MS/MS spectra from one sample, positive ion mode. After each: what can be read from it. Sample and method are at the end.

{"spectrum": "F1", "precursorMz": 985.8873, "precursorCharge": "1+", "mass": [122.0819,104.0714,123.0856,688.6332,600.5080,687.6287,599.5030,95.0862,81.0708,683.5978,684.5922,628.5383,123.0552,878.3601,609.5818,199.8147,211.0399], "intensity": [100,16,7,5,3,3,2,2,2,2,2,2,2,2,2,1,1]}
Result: By mass alone: 122.0819 C4H12NO3+, 104.0714 C4H10NO2+. No confident formula. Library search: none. RT = 17.6 min Collision energy 25.

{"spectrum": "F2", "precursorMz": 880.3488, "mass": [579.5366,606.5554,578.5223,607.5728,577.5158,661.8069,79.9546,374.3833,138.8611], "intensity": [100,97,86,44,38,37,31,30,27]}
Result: Likely multiply charged ion. Another ion of the same compound would help confirm this. (p = 0.90) The spectrum may be mixed. RT = 17.6 min Collision energy 25.

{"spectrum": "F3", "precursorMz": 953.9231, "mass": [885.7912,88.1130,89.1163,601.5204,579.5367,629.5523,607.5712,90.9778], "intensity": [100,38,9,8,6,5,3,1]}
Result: Tentative composition C59H121N2O6+. Another ion of the same compound would help confirm this. Some main peaks are unassigned, so the spectrum may be mixed. RT = 17.6 min Collision energy 25.

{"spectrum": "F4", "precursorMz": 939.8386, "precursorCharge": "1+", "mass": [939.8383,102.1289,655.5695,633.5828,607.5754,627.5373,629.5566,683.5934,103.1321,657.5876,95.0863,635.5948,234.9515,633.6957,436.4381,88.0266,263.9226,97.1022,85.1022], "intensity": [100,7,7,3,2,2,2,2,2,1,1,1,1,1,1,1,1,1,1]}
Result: Composition C59H112NaO6+; not identified further. Another ion of the same compound would help confirm this. (p = 0.97). RT = 17.8 min Collision energy 25.
Fragment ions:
939.8383: C59H112NaO6+ (precursor)
657.5876: C43H77O4+
655.5695: C41H76NaO4+
633.6957: C44H89O+
633.5828: C39H78NaO4+
629.5566: C41H73O4+
627.5373: C39H72NaO4+
97.1022: C7H13+
95.0863: C7H11+
85.1022: C6H13+

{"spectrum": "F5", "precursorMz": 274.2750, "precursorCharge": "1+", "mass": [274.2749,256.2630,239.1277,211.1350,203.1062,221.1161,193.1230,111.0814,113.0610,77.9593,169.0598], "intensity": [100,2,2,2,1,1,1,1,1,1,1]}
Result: Tentative composition C16H36NO2+. RT = 18.0 min Collision energy 25.

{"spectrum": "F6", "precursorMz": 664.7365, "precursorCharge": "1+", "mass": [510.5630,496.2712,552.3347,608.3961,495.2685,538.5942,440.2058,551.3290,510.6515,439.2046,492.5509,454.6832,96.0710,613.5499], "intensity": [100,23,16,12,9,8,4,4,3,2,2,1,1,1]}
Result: Tentative formulas, best first: C45H94NO+, score 0.12. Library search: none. RT = 18.6 min Collision energy 25.

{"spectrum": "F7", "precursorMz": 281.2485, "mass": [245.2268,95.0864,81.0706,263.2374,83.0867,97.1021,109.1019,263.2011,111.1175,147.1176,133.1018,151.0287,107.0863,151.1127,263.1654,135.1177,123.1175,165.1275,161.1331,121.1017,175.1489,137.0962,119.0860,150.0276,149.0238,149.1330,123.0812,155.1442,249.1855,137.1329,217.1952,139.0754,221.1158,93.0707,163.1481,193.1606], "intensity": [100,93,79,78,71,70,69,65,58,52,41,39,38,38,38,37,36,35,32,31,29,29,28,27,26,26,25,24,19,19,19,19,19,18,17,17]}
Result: Composition C18H33O2+; not identified further. Class: Fatty Acyls. (p = 1.00). RT = 19.7 min Collision energy 25.
Fragment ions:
193.1606: C13H21O+
155.1442: C10H19O+
151.1127: C10H15O+
149.1330: C11H17+
147.1176: C11H15+
137.1329: C10H17+
135.1177: C10H15+
133.1018: C10H13+
123.1175: C9H15+
123.0812: C8H11O+
121.1017: C9H13+
119.0860: C9H11+
111.1175: C8H15+
109.1019: C8H13+
107.0863: C8H11+
97.1021: C7H13+
95.0864: C7H11+
93.0707: C7H9+
83.0867: C6H11+
81.0706: C6H9+

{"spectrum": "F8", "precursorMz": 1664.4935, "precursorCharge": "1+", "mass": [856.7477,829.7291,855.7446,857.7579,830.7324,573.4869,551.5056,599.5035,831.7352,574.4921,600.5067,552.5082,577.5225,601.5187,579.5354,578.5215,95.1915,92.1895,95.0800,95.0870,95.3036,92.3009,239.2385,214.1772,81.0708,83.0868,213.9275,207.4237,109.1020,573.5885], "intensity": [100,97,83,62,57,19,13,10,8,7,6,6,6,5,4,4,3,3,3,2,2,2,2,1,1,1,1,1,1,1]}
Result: Tentative composition C104H200NaO12+. Another ion of the same compound would help confirm this. Some main peaks are unassigned, so the spectrum may be mixed. RT = 20.1 min Collision energy 25.

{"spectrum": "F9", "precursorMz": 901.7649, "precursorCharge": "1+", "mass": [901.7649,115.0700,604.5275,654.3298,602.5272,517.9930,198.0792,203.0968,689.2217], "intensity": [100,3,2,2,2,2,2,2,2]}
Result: Composition C55H106KO6+; not identified further. Another ion of the same compound would help confirm this. RT = 20.2 min Collision energy 25.

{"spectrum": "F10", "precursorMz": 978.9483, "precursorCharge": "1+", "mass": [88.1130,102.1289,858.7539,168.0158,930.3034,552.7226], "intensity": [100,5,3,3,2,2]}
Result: By mass alone: 102.1289 C6H16N+, 88.1130 C5H14N+. No confident formula. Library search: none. RT = 20.2 min Collision energy 25.

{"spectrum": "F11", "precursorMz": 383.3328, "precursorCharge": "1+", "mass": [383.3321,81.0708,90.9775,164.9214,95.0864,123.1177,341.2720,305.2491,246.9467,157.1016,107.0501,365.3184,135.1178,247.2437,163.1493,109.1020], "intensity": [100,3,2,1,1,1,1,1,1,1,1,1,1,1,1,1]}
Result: C27H43O+; most likely C27H42O as [M+H]+. No structure assigned. (p = 0.77). RT = 20.5 min Collision energy 25.
Fragment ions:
383.3321: C27H43O+ (precursor)
247.2437: C18H31+
163.1493: C12H19+
157.1016: C12H13+
135.1178: C10H15+
123.1177: C9H15+
109.1020: C8H13+
107.0501: C7H7O+
95.0864: C7H11+
81.0708: C6H9+
Candidates, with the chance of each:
3,5-cholestadien-7-one, CC(C)CCCC(C)C1CCC2C3C(=O)C=C4C=CCCC4(C)C3CCC12C as [M+H]+, p=0.51
CC(C)CCCC(C)C1CCC2C3=CC=C4CC(=O)CCC4(C)C3CCC21C as [M+H]+, p=0.13
7-Oxocholesterol, CC(C)CCCC(C)C1CCC2C3C(=O)C=C4CC(O)CCC4(C)C3CCC12C as [M+H-H2O]+, p=0.04
CC(C)CCCC(C)C1CCC2C3C(C=O)=C4C=CCCC4(C)C3CCC12C as [M+H]+, p=0.04
none of these, p=0.28

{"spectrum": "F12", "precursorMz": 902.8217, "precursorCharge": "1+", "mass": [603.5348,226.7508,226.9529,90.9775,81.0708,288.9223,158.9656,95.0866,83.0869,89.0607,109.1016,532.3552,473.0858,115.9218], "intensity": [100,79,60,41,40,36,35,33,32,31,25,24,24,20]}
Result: Tentative composition C57H108NO6+. Some main peaks are unassigned, so the spectrum may be mixed. RT = 20.7 min Collision energy 25.

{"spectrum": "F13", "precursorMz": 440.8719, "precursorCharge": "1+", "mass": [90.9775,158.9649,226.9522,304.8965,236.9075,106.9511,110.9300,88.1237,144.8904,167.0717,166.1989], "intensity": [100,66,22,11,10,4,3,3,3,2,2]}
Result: Likely inorganic or metal-containing ion. (p = 0.80). RT = 20.7 min Collision energy 25.

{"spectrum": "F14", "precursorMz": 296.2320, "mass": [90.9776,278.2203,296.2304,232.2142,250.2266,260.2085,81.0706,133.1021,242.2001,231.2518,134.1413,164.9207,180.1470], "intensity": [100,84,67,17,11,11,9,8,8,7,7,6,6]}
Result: Composition C18H31O3+; not identified further. The selected precursor is its M+1 isotope peak. RT = 21.0 min Collision energy 25.

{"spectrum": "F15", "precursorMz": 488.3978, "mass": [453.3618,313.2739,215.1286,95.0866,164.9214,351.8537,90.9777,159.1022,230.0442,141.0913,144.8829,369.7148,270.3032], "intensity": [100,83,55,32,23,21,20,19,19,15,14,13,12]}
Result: Precursor loses H2O + NH3 to 453.3618. By mass alone: 95.0866 C7H11+. No confident formula. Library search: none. RT = 21.0 min Collision energy 25.

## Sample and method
Species: Mus musculus
MS platform: Thermo Q Exactive Plus Orbitrap
Treatment: normal diet
Genotype: wild type
Time: 16 weeks
Material: liver
Method: positive mode, reversed phase C18
Run details: chromatography: Reversed phase; ACQUITY UPLC CSH C18 (100 x 2.1mm,1.7um)
Project: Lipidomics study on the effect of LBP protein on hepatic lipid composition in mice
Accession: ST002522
